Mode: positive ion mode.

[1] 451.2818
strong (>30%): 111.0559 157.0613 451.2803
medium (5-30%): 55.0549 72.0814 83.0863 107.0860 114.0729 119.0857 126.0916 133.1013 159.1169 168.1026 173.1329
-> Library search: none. Formula candidates: C24H39N2O6+, score 0.16. Small ions: 173.1329 C13H17+, 159.1169 C12H15+, 157.0613 C6H9N2O3+, 133.1013 C10H13+, 126.0916 C7H12NO+, 119.0857 C9H11+, 111.0559 C5H7N2O+, 107.0860 C8H11+, 83.0863 C6H11+, 72.0814 C4H10N+, 55.0549 C4H7+. Elutes at 3.7 min.

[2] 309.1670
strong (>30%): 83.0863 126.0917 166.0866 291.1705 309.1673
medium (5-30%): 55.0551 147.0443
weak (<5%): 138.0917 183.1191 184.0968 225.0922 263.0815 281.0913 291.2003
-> Best ion formula, uncertain: C15H26NaO5+. The call may need more than this one scan. Much of the strong signal is not assigned to this ion. Elutes at 3.7 min.

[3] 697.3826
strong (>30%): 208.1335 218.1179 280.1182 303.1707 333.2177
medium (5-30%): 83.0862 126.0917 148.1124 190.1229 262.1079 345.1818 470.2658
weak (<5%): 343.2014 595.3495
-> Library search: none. Formula: undetermined. Small ions: 148.1124 C10H14N+, 126.0917 C7H12NO+, 83.0862 C6H11+. Elutes at 3.7 min.

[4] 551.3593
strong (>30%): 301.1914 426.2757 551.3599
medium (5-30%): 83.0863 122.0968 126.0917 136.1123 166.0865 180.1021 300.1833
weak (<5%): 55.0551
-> Best ion formula, uncertain: C32H47N4O4+. Elutes at 3.8 min.
Peak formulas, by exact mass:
- 83.0863 = C6H11+
- 122.0968 = C8H12N+
- 126.0917 = C7H12NO+
- 136.1123 = C9H14N+
- 166.0865 = C9H12NO2+
- 180.1021 = C10H14NO2+
- 301.1914 = C18H25N2O2+
- 426.2757 = C25H36N3O3+
- 551.3599 = C32H47N4O4+ precursor

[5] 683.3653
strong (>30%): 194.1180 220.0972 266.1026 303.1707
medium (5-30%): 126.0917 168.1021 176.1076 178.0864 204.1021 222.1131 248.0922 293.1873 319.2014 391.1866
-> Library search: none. Formula: undetermined. Small ions: 126.0917 C7H12NO+. Elutes at 3.8 min.

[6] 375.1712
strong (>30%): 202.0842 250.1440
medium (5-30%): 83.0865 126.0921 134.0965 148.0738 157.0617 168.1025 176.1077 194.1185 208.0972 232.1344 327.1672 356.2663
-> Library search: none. Formula: undetermined. Small ions: 157.0617 C6H9N2O3+, 134.0965 C9H12N+, 126.0921 C7H12NO+. Elutes at 3.8 min.

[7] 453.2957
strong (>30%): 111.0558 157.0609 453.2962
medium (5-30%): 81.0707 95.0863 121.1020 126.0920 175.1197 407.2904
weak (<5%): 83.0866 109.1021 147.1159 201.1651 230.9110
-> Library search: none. Formula: undetermined. Small ions: 157.0609 C6H9N2O3+, 126.0920 C7H12NO+, 121.1020 C9H13+, 111.0558 C5H7N2O+, 109.1021 C8H13+, 95.0863 C7H11+, 81.0707 C6H9+. Elutes at 3.8 min.

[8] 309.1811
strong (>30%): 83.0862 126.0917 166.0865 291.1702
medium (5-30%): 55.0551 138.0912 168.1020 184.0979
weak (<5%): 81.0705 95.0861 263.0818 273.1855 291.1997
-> Best ion formula, uncertain: C16H25N2O4+. The call may need more than this one scan. Elutes at 3.8 min.
Peak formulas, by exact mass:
- 55.0551 = C4H7+
- 81.0705 = C6H9+
- 83.0862 = C6H11+
- 126.0917 = C7H12NO+
- 138.0912 = C8H12NO+
- 166.0865 = C9H12NO2+
- 168.1020 = C9H14NO2+
- 184.0979 = C9H14NO3+
- 291.1702 = C16H23N2O3+

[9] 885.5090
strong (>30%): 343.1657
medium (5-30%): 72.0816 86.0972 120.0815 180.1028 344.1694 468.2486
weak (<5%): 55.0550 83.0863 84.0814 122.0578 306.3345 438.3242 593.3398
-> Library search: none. Formula: undetermined. Small ions: 120.0815 C8H10N+, 86.0972 C5H12N+, 72.0816 C4H10N+. Elutes at 3.8 min.

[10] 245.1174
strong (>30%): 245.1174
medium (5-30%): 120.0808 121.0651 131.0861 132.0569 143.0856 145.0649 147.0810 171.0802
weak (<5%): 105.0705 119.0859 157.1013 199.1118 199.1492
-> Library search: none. Formula: undetermined. Neutral losses: CH2O2 to 199.1118. Small ions: 157.1013 C12H13+, 143.0856 C11H11+, 131.0861 C10H11+, 121.0651 C8H9O+, 120.0808 C8H10N+, 119.0859 C9H11+, 105.0705 C8H9+. Possible markers: 120.0808 (phenylalanine immonium). Elutes at 3.8 min.

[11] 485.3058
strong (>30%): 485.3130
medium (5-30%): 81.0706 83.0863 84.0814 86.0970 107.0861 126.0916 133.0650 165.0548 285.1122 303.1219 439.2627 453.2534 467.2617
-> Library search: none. Formula: undetermined. Small ions: 126.0916 C7H12NO+, 107.0861 C8H11+, 86.0970 C5H12N+, 84.0814 C5H10N+, 83.0863 C6H11+, 81.0706 C6H9+. Possible markers: 86.0970 (leucine or isoleucine immonium), 84.0814 (lysine or pipecolate immonium). Elutes at 3.9 min.

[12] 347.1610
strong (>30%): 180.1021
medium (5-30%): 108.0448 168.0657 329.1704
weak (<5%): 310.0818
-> Best ion formula, uncertain: C18H23N2O5+. A better scan would help confirm this. Elutes at 3.9 min.
Peak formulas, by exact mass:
- 108.0448 = C6H6NO+
- 168.0657 = C8H10NO3+
- 180.1021 = C10H14NO2+

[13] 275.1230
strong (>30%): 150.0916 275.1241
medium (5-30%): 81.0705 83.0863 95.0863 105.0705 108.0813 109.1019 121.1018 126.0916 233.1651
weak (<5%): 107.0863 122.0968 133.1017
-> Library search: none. Formula candidates: C11H19N2O6+, score 0.17. Small ions: 150.0916 C9H12NO+, 126.0916 C7H12NO+, 121.1018 C9H13+, 109.1019 C8H13+, 108.0813 C7H10N+, 105.0705 C8H9+, 95.0863 C7H11+, 83.0863 C6H11+, 81.0705 C6H9+. Elutes at 3.9 min.

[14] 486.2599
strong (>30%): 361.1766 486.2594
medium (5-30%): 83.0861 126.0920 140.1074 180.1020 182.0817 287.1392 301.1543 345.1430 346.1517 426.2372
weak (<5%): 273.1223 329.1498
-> Best ion formula, uncertain: C26H36N3O6+. Elutes at 3.9 min.
Peak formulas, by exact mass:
- 83.0861 = C6H11+
- 126.0920 = C7H12NO+
- 140.1074 = C8H14NO+
- 180.1020 = C10H14NO2+
- 182.0817 = C9H12NO3+
- 287.1392 = C16H19N2O3+
- 329.1498 = C18H21N2O4+
- 361.1766 = C19H25N2O5+
- 486.2594 = C26H36N3O6+ precursor

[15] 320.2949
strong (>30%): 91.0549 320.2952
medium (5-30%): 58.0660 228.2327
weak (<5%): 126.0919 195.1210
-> C21H38NO+; most likely C21H38NO as [M]+. No structure assigned. Elutes at 3.9 min.
Peak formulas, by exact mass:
- 58.0660 = C3H8N+
- 91.0549 = C7H7+
- 228.2327 = C14H30NO+
- 320.2952 = C21H38NO+ precursor
Ranked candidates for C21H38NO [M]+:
- benzyl-(12-hydroxydodecyl)-dimethylazanium, C[N+](C)(CCCCCCCCCCCCO)Cc1ccccc1 0.30
- benzyl-(2-hydroxydodecyl)-dimethylazanium, CCCCCCCCCCC(O)C[N+](C)(C)Cc1ccccc1 0.12
- benzyl-(11-hydroxydodecyl)-dimethylazanium, CC(O)CCCCCCCCCC[N+](C)(C)Cc1ccccc1 0.10
- other 0.48

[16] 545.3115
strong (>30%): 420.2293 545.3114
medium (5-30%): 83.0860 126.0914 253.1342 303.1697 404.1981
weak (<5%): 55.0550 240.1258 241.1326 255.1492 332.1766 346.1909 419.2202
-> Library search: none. Formula: undetermined. Small ions: 126.0914 C7H12NO+, 83.0860 C6H11+, 55.0550 C4H7+. Elutes at 3.9 min.

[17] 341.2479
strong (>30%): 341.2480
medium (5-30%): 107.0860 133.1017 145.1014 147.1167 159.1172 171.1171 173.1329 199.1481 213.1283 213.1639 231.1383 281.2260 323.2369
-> C23H33O2+; most likely C23H36O4 as [M+H-2H2O]+. No structure assigned. Class: Steroids and steroid derivatives. Elutes at 4.0 min.
Peak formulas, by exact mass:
- 107.0860 = C8H11+
- 133.1017 = C10H13+
- 145.1014 = C11H13+
- 147.1167 = C11H15+
- 159.1172 = C12H15+
- 171.1171 = C13H15+
- 173.1329 = C13H17+
- 199.1481 = C15H19+
- 213.1283 = C15H17O+
- 213.1639 = C16H21+
- 231.1383 = C15H19O2+
- 323.2369 = C23H31O+
- 341.2480 = C23H33O2+ precursor
Ranked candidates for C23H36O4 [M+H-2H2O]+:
- CC(CC(=O)O)C1CCC2C3C=CC4CC(O)CCC4(C)C3CC(O)C12C 0.08
- CC(CC(=O)O)C1C=CC2C3C(O)CC4CC(O)CCC4(C)C3CCC12C (in silico) 0.03
- other 0.89

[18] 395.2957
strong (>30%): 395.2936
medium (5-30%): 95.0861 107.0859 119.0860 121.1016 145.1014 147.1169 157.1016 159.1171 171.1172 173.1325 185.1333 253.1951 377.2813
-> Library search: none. Formula: undetermined. Small ions: 173.1325 C13H17+, 171.1172 C13H15+, 159.1171 C12H15+, 157.1016 C12H13+, 147.1169 C11H15+, 145.1014 C11H13+, 121.1016 C9H13+, 119.0860 C9H11+, 107.0859 C8H11+, 95.0861 C7H11+. Elutes at 4.0 min.

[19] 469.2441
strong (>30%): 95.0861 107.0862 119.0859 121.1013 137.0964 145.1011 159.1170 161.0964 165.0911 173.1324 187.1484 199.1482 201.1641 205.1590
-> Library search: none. Formula: undetermined. Small ions: 173.1324 C13H17+, 159.1170 C12H15+, 145.1011 C11H13+, 137.0964 C9H13O+, 121.1013 C9H13+, 119.0859 C9H11+, 107.0862 C8H11+, 95.0861 C7H11+. Elutes at 4.0 min.

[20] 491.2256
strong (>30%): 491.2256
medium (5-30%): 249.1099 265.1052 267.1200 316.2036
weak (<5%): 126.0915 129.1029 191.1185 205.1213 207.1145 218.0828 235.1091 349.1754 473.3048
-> Best ion formula, uncertain: C24H36NaO9+. This ion alone may not settle the call. Elutes at 4.0 min.
Peak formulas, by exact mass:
- 205.1213 = C11H18NaO2+
- 235.1091 = C15H16NaO+
- 249.1099 = C12H18NaO4+
- 265.1052 = C12H18NaO5+
- 316.2036 = C20H28O3+•
- 491.2256 = C24H36NaO9+ precursor

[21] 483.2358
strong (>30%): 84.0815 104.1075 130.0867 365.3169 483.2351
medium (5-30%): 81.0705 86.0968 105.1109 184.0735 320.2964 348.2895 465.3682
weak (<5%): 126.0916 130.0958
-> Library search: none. Formula: undetermined. Small ions: 130.0867 C6H12NO2+, 104.1075 C5H14NO+, 86.0968 C5H12N+, 84.0815 C5H10N+, 81.0705 C6H9+. Possible markers: 104.1075 (choline), 84.0815 (lysine or pipecolate immonium). Elutes at 4.0 min.

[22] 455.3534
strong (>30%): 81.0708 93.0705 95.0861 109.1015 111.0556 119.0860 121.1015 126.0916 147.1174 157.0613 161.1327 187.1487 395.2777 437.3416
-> Composition C30H47O3+; not identified further. Elutes at 4.0 min.
Peak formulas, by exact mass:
- 81.0708 = C6H9+
- 93.0705 = C7H9+
- 95.0861 = C7H11+
- 109.1015 = C8H13+
- 119.0860 = C9H11+
- 121.1015 = C9H13+
- 147.1174 = C11H15+
- 161.1327 = C12H17+
- 187.1487 = C14H19+
- 437.3416 = C30H45O2+
Ranked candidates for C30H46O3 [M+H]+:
- Betulonic acid, C=C(C)C1CCC2(C(=O)O)CCC3(C)C(CCC4C5(C)CCC(=O)C(C)(C)C5CCC43C)C12 0.07
- CC1(C)CCC23CCC4(C)C(CCC5C6(C)CCC(=O)C(C)(C)C6CCC54C)C2C1OC3=O 0.05
- Mangiferonic acid, CC(=CCCC(C)C1CCC2(C)C3CCC4C(C)(C)C(=O)CCC45CC35CCC12C)C(=O)O 0.03
- other 0.85

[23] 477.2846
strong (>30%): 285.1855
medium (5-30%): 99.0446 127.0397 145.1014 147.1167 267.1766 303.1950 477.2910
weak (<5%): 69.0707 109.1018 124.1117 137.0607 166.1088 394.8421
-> C27H41O7+; most likely C27H40O7 as [M+H]+. No structure assigned. Class: Steroids and steroid derivatives. Elutes at 4.0 min.
Peak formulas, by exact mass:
- 69.0707 = C5H9+
- 99.0446 = C5H7O2+
- 109.1018 = C8H13+
- 127.0397 = C6H7O3+
- 137.0607 = C8H9O2+
- 145.1014 = C11H13+
- 147.1167 = C11H15+
- 285.1855 = C19H25O2+
- 477.2910 = C27H41O7+ precursor

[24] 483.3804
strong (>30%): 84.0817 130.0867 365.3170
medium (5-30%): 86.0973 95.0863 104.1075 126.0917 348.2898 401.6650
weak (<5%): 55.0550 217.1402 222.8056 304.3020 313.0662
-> Best ion formula, uncertain: C27H51N2O5+. This ion alone may not settle the call. Elutes at 4.0 min.
Peak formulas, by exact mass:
- 55.0550 = C4H7+
- 84.0817 = C5H10N+
- 86.0973 = C5H12N+
- 95.0863 = C7H11+
- 104.1075 = C5H14NO+
- 126.0917 = C7H12NO+
- 130.0867 = C6H12NO2+
- 304.3020 = C21H38N+
- 348.2898 = C22H38NO2+
- 365.3170 = C22H41N2O2+

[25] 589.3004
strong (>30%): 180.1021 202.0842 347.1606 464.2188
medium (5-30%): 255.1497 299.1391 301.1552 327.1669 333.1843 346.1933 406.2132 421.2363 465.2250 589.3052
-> Best ion formula, uncertain: C31H42N4NaO6+. Elutes at 4.0 min.
Peak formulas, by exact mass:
- 180.1021 = C10H14NO2+
- 202.0842 = C10H13NNaO2+
- 255.1497 = C16H19N2O+
- 299.1391 = C17H19N2O3+
- 301.1552 = C17H21N2O3+
- 327.1669 = C14H23N4O5+
- 333.1843 = C21H26NaO2+
- 346.1933 = C22H24N3O+
- 347.1606 = C18H23N2O5+
- 406.2132 = C24H28N3O3+
- 589.3052 = C31H42N4NaO6+ precursor
Ranked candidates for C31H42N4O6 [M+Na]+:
- CC1CN(C(C)CO)C(=O)c2cc(NC(=O)NC3CCCCC3)ccc2OC1CN(C)Cc1ccc2c(c1)OCO2 0.08
- CC1CN(C(C)CO)C(=O)c2cccc(NC(=O)NC3CCCCC3)c2OC1CN(C)Cc1ccc(C(=O)O)cc1 0.05
- other 0.87

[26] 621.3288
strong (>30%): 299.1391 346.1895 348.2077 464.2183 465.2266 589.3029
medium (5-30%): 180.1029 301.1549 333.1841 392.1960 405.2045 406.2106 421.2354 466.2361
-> C34H45N4O7+; most likely C34H44N4O7 as [M+H]+. No structure assigned. Elutes at 4.1 min.
Peak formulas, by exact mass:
- 180.1029 = C10H14NO2+
- 299.1391 = C17H19N2O3+
- 301.1549 = C17H21N2O3+
- 333.1841 = C21H23N3O+•
- 346.1895 = C19H26N2O4+•
- 348.2077 = C22H26N3O+
- 392.1960 = C20H28N2O6+•
- 405.2045 = C21H29N2O6+
- 406.2106 = C21H30N2O6+•
- 421.2354 = C22H33N2O6+
- 464.2183 = C26H30N3O5+
- 465.2266 = C26H31N3O5+•
- 466.2361 = C26H32N3O5+
- 589.3029 = C33H41N4O6+

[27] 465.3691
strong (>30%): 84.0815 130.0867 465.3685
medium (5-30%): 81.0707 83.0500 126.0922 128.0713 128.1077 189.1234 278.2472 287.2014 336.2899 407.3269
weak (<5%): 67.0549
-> C27H49N2O4+; most likely C27H48N2O4 as [M+H]+. No structure assigned. Class: Carboxylic acids and derivatives. Elutes at 4.1 min.
Peak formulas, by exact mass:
- 67.0549 = C5H7+
- 81.0707 = C6H9+
- 83.0500 = C5H7O+
- 84.0815 = C5H10N+
- 126.0922 = C7H12NO+
- 128.0713 = C6H10NO2+
- 128.1077 = C7H14NO+
- 130.0867 = C6H12NO2+
- 189.1234 = C8H17N2O3+
- 336.2899 = C21H38NO2+
- 407.3269 = C24H43N2O3+
- 465.3685 = C27H49N2O4+ precursor

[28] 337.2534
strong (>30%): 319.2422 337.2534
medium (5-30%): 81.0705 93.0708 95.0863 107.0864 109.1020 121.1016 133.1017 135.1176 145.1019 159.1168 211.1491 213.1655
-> Best ion formula, uncertain: C24H33O+. Elutes at 4.2 min.
Peak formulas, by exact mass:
- 81.0705 = C6H9+
- 93.0708 = C7H9+
- 95.0863 = C7H11+
- 107.0864 = C8H11+
- 109.1020 = C8H13+
- 121.1016 = C9H13+
- 133.1017 = C10H13+
- 135.1176 = C10H15+
- 145.1019 = C11H13+
- 159.1168 = C12H15+
- 211.1491 = C16H19+
- 213.1655 = C16H21+
- 319.2422 = C24H31+
- 337.2534 = C24H33O+ precursor

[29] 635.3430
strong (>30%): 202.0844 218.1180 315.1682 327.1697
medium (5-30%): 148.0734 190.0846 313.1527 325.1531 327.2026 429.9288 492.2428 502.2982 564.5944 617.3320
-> Best ion formula, uncertain: C33H48N4NaO7+. Elutes at 4.2 min.
Peak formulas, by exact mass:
- 148.0734 = C7H11NNaO+
- 190.0846 = C9H13NNaO2+
- 202.0844 = C10H13NNaO2+
- 218.1180 = C13H16NO2+
- 325.1531 = C17H22N2NaO3+
- 327.1697 = C17H24N2NaO3+
- 502.2982 = C32H40NO4+
- 617.3320 = C33H46N4NaO6+

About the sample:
Species: Homo sapiens
Acquired on: Q Exactive
Material: feces
Clinical group: rheumatoid arthritis
Treatment: anti-inflammatory diet
Time: visit T3
Extract: methanol-water (1:1)
Method: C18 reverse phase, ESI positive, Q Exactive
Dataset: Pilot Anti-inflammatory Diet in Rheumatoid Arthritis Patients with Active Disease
